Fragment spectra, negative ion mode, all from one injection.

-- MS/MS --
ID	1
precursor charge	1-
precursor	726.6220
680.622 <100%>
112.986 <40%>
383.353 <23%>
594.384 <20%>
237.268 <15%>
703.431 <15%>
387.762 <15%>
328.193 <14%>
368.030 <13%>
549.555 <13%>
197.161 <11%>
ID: Likely the lipid Cer 42:1;O4 (C42H83NO5, [M+HCOO]-). Elutes at 9.6 min. CE 35.

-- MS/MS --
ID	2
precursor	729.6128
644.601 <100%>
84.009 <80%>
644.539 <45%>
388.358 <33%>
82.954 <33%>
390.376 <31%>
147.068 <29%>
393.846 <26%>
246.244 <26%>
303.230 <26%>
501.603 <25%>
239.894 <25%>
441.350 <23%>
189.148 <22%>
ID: Candidate ion formulas, none certain: C45H81N2O5- 0.09. Elutes at 9.3 min. CE 35.

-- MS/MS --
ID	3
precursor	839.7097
281.247 <100%> "C18H33O2-"
839.710 <67%> "C54H95O6- (precursor)"
279.231 <63%> "C18H31O2-"
295.227 <20%> "C18H31O3-"
701.557 <17%>
277.215 <16%> "C18H29O2-"
793.609 <15%>
575.464 <14%> "C36H63O5-"
388.939 <11%>
434.764 <10%>
158.052 <9%>
168.029 <9%>
164.100 <8%>
179.066 <8%>
ID: Ion formula probably C54H95O6-. Elutes at 10.1 min. CE 35.

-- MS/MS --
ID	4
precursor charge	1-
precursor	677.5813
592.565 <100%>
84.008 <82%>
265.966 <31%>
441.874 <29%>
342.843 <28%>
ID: Reads as inorganic or metal-containing ion. Elutes at 9.3 min. CE 35.

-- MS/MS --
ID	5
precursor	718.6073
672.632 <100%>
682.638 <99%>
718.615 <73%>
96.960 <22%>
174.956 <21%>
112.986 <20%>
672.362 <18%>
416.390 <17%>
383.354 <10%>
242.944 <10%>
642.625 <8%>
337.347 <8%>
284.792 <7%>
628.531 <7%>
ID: Ion formula C42H85ClNO5-; adduct and structure open. This scan alone may not settle the call. The spectrum may be mixed. Elutes at 9.9 min. CE 35.

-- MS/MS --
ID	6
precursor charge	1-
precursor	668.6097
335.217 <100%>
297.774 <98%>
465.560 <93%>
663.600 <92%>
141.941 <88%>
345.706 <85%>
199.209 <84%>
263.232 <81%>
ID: Reads as inorganic or metal-containing ion. Elutes at 10.4 min. CE 35.

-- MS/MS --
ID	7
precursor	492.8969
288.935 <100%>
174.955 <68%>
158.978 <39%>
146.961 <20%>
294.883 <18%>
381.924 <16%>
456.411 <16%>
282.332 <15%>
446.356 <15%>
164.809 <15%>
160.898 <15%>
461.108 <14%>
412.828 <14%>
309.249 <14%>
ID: Reads as inorganic or metal-containing ion. The spectrum may be mixed. Elutes at 13.6 min. CE 35.

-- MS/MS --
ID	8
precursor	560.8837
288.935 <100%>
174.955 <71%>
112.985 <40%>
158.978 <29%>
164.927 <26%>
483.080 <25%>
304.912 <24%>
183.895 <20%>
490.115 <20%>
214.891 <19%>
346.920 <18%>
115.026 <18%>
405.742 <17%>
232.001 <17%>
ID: Reads as inorganic or metal-containing ion. Elutes at 13.5 min. CE 35.

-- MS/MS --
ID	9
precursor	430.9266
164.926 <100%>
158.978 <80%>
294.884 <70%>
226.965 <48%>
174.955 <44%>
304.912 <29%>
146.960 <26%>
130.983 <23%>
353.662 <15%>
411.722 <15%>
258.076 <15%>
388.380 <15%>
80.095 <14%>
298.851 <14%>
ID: Reads as inorganic or metal-containing ion. The spectrum may be mixed. Elutes at 13.5 min. CE 35.

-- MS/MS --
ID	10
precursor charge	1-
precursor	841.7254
281.247 <100%> "C18H33O2-"
795.560 <43%>
841.725 <40%> "C54H97O6- (precursor)"
559.470 <26%> "C36H63O4-"
777.547 <22%>
277.216 <17%> "C18H29O2-"
279.232 <15%> "C18H31O2-"
705.496 <9%>
299.258 <8%> "C18H35O3-"
297.241 <5%> "C18H33O3-"
ID: Ion formula probably C54H97O6-. Another ion of the same compound would help confirm this. Elutes at 10.2 min. CE 35.

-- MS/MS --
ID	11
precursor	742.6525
696.649 <100%> "C43H86NO5-"
337.347 <14%> "C23H45O-"
463.979 <13%>
261.918 <12%>
264.898 <11%>
223.250 <11%>
131.934 <9%>
169.217 <9%>
147.190 <9%>
97.103 <7%> "C7H13-"
87.953 <5%>
ID: Ion formula probably C44H88NO7-. Elutes at 10.1 min. CE 35.

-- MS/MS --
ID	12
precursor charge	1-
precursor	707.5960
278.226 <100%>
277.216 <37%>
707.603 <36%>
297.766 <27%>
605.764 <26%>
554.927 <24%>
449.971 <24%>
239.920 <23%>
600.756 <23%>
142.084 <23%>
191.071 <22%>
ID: Candidate ion formulas, none certain: C47H79O4- 0.12. Elutes at 9.8 min. CE 35.

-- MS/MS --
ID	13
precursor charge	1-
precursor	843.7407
281.247 <100%> "C18H33O2-"
843.741 <75%> "C54H99O6- (precursor)"
561.487 <25%> "C36H65O4-"
279.232 <23%> "C18H31O2-"
299.257 <10%> "C18H35O3-"
579.496 <7%> "C36H67O5-"
563.502 <7%> "C36H67O4-"
297.241 <5%> "C18H33O3-"
797.563 <5%>
729.484 <4%>
282.251 <4%>
ID: Ion formula probably C54H99O6-. Elutes at 10.5 min. CE 35.

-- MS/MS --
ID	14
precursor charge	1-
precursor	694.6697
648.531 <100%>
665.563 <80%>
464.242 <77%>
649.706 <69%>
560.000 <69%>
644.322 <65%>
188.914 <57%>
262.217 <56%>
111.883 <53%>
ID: Ion formula probably C44H88NO4-. Another ion of the same compound would help confirm this. Much of the strong signal is not assigned to this ion. Elutes at 11.1 min. CE 35.

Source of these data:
Organism or sample type: Homo sapiens
Instrument: Obitrap ID-X Tribrid
Time: 872 days post-mortem
Decomposition stage: Skeletonised
Clinical group: deceased body donor
Material: tibial bone
Method: HILIC, negative ESI, metabolomics
Title: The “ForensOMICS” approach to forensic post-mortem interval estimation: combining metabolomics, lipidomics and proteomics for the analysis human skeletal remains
